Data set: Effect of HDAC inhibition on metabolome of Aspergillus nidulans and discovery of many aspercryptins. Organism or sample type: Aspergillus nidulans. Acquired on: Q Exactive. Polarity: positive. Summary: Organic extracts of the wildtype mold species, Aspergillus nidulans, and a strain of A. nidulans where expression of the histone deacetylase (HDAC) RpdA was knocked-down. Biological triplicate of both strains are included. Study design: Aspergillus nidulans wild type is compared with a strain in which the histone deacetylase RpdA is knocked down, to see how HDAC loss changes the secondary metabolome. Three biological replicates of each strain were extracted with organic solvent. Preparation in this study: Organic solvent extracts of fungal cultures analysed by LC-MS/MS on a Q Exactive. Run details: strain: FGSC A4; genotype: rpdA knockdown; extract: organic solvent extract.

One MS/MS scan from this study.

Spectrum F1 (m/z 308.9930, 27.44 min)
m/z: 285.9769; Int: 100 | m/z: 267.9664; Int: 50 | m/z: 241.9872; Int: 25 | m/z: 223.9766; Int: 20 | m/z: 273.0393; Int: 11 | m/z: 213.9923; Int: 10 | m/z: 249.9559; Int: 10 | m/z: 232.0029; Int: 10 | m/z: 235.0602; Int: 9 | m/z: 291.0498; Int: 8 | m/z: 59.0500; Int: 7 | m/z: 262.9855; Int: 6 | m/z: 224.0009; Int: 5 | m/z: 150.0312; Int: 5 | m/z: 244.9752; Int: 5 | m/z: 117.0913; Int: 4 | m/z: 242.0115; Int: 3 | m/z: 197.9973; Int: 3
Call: Reads as metal adduct ion.
